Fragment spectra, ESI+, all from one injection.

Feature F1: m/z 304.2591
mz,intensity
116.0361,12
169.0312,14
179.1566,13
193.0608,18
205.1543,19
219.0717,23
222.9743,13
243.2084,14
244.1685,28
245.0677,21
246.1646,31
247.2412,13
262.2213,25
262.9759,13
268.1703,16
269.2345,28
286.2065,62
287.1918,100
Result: Ion formula probably C18H35NNaO+. Another ion of the same compound would help confirm this. Much of the strong signal is not assigned to this ion. RT = 83.8 min

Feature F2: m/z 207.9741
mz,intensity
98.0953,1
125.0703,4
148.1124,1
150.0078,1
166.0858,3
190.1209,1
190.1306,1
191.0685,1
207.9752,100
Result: No confident match or formula. RT = 83.8 min

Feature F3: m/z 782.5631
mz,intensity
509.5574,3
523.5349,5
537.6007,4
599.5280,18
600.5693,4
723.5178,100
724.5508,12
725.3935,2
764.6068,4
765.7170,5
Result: Ion formula probably C42H82NNaO8P+. Another ion of the same compound would help confirm this. RT = 84.0 min

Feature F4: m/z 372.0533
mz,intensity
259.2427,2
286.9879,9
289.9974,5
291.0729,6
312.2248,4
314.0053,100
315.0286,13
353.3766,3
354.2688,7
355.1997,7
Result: Likely inorganic or metal-containing ion. A better scan would help confirm this. (p = 0.78). RT = 84.1 min

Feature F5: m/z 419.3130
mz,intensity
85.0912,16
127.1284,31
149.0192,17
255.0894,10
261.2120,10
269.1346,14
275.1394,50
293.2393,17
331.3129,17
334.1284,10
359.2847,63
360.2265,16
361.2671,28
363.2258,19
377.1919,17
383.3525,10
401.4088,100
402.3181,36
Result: The ion is C26H43O4+. A better scan would help confirm this. Much of the strong signal is not assigned to this ion. RT = 84.1 min

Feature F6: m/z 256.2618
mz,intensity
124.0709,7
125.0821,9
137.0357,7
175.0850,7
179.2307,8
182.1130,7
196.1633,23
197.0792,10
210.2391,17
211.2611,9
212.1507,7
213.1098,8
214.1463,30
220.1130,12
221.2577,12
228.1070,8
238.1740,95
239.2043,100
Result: Ion formula probably C16H34NO+. A better scan would help confirm this. Much of the strong signal is not assigned to this ion. RT = 84.3 min

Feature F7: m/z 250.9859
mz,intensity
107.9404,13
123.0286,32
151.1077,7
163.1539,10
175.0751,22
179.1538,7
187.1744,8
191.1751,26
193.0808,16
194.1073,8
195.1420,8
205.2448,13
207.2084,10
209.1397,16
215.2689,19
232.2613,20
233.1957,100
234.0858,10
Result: Likely inorganic or metal-containing ion. A better scan would help confirm this. (p = 0.78). RT = 84.3 min

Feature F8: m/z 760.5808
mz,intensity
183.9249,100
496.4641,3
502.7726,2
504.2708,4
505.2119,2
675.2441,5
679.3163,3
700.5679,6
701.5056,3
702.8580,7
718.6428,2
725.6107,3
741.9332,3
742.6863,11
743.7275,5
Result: Ion formula probably C42H83NO8P+. Much of the strong signal is not assigned to this ion. RT = 84.4 min

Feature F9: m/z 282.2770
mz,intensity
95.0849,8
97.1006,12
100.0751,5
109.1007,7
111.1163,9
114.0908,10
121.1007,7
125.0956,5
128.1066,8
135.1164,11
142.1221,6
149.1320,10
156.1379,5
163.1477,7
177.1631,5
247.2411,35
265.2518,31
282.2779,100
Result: Tentatively the lipid FA 18:1 amide (C18H35NO, [M+H]+). (p = 0.61). RT = 84.4 min.
Assigned peaks: 282.2779: precursor | 265.2518: C18H33O+ (loss of NH3) | 247.2411: C18H31+ (loss of H2O + NH3) | 156.1379: C9H18NO+ | 149.1320: C11H17+ | 142.1221: C8H16NO+ | 135.1164: C10H15+ | 128.1066: C7H14NO+ | 125.0956: C8H13O+ | 121.1007: C9H13+ | 114.0908: C6H12NO+ | 111.1163: C8H15+ | 109.1007: C8H13+ | 100.0751: C5H10NO+ | 97.1006: C7H13+ | 95.0849: C7H11+

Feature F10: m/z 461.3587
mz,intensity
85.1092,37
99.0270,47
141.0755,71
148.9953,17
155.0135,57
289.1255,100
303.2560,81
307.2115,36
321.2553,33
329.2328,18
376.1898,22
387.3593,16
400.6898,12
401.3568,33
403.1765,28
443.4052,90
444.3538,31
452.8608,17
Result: Ion formula probably C29H49O4+. A better scan would help confirm this. Much of the strong signal is not assigned to this ion. RT = 84.5 min

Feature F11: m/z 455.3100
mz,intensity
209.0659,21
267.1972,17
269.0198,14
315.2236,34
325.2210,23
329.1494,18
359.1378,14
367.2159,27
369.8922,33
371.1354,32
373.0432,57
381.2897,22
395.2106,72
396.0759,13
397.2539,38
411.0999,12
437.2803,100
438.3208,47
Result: Ion formula probably C27H44NaO4+. Another ion of the same compound would help confirm this. RT = 84.6 min

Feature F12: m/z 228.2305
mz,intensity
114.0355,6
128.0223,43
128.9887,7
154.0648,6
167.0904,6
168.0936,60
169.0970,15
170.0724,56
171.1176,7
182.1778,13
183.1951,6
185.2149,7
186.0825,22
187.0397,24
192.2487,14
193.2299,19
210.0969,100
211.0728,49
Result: Ion formula probably C14H30NO+. Much of the strong signal is not assigned to this ion. RT = 84.6 min

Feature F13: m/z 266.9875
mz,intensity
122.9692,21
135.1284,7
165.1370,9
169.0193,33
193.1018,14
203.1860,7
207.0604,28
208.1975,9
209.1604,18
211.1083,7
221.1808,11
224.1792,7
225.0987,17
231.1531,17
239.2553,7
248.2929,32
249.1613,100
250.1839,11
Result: Likely inorganic or metal-containing ion. A better scan would help confirm this. (p = 0.78). RT = 84.8 min

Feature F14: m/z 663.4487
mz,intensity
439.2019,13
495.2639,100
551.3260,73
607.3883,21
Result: [M+H]+ of C42H63O4P; best candidate, uncertain: Tris(2,4-di-tert-butylphenyl)phosphate, CC(C)(C)c1ccc(OP(=O)(Oc2ccc(C(C)(C)C)cc2C(C)(C)C)Oc2ccc(C(C)(C)C)cc2C(C)(C)C)c(C(C)(C)C)c1. Class: Organic phosphoric acids and derivatives. (p = 0.54). RT = 84.8 min.
Assigned peaks: 607.3883: C38H56O4P+ (loss of C4H8) | 551.3260: C34H48O4P+ | 495.2639: C30H40O4P+ | 439.2019: C26H32O4P+
Structure candidates for C42H63O4P [M+H]+, most likely first: 0.54 Tris(2,4-di-tert-butylphenyl)phosphate, CC(C)(C)c1ccc(OP(=O)(Oc2ccc(C(C)(C)C)cc2C(C)(C)C)Oc2ccc(C(C)(C)C)cc2C(C)(C)C)c(C(C)(C)C)c1 | 0.04 tris(3,5-ditert-butylphenyl) phosphate, CC(C)(C)c1cc(OP(=O)(Oc2cc(C(C)(C)C)cc(C(C)(C)C)c2)Oc2cc(C(C)(C)C)cc(C(C)(C)C)c2)cc(C(C)(C)C)c1 | 0.42 something else

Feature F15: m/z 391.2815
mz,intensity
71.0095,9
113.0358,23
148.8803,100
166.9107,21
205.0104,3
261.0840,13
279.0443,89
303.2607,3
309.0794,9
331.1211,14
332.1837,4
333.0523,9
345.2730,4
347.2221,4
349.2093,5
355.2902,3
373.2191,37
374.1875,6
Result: Ion formula probably C24H39O4+. Much of the strong signal is not assigned to this ion. RT = 84.8 min

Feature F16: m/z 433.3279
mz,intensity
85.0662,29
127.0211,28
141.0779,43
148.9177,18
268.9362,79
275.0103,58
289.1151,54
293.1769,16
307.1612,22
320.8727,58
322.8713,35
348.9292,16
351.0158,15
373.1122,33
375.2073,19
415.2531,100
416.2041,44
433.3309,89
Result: Ion formula probably C27H45O4+. A better scan would help confirm this. Much of the strong signal is not assigned to this ion. RT = 84.9 min

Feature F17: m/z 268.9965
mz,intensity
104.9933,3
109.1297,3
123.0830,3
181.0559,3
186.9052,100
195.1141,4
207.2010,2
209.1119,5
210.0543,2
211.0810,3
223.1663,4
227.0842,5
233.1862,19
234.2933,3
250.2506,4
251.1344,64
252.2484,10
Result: Probably not a sample metabolite as such: salt cluster ion, C6H9O6Na4+. A better scan would help confirm this. (p = 0.95). RT = 84.9 min

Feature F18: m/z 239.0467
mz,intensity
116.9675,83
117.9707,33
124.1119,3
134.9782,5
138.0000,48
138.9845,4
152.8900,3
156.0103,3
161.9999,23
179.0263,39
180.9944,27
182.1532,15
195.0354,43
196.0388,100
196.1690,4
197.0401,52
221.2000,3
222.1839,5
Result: Ion formula probably C10H11N2O3S+. A better scan would help confirm this. RT = 84.9 min

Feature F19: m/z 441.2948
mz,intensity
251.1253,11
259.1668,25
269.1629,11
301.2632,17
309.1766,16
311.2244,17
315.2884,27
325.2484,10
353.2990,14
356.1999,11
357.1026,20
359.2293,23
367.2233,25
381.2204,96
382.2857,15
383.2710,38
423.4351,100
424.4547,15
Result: Ion formula probably C26H42NaO4+. Another ion of the same compound would help confirm this. RT = 85.0 min

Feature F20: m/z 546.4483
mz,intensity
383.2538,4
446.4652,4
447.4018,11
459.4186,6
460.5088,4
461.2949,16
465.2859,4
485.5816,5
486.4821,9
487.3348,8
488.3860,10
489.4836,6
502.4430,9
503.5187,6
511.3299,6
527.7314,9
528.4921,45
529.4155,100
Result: Ion formula probably C34H60NO4+. RT = 85.1 min

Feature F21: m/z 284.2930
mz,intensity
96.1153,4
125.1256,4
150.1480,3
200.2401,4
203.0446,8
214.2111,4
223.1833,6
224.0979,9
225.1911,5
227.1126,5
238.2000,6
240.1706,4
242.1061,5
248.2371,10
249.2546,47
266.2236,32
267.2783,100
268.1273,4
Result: Ion formula probably C18H38NO+. Much of the strong signal is not assigned to this ion. RT = 85.1 min

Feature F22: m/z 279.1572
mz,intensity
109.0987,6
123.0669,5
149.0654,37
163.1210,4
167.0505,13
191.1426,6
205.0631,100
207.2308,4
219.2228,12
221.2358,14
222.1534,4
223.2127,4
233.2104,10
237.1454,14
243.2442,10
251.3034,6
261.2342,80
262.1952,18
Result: The ion is C16H23O4+. A better scan would help confirm this. Much of the strong signal is not assigned to this ion. RT = 85.2 min

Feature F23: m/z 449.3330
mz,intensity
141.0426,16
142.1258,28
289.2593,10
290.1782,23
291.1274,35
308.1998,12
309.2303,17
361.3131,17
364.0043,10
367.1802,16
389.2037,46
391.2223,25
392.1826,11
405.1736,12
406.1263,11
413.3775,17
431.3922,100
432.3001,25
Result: Ion formula probably C26H45N2O4+. A better scan would help confirm this. Much of the strong signal is not assigned to this ion. RT = 85.3 min

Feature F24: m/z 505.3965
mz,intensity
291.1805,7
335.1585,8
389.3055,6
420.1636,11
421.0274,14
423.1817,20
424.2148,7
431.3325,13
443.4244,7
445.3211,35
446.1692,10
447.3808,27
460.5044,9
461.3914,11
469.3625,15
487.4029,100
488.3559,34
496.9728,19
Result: Ion formula probably C30H53N2O4+. A better scan would help confirm this. RT = 85.4 min

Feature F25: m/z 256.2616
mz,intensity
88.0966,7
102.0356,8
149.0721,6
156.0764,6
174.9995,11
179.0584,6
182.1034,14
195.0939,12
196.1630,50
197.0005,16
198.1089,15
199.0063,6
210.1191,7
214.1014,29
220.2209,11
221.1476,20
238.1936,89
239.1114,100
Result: Ion formula probably C16H34NO+. Much of the strong signal is not assigned to this ion. RT = 85.5 min

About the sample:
Organism or sample type: Homo sapiens
Instrument: LTQ Orbitrap Velos
Study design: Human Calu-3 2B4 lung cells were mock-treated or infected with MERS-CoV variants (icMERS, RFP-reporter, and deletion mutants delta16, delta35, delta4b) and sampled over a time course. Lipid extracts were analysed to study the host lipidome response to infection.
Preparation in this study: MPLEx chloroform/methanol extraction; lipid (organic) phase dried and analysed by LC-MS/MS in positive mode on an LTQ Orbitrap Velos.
Time: 3 hours
Material: Calu-3 2B4 cells
Treatment: icMERS-CoV infection
Method: lipidomics, positive mode
Study: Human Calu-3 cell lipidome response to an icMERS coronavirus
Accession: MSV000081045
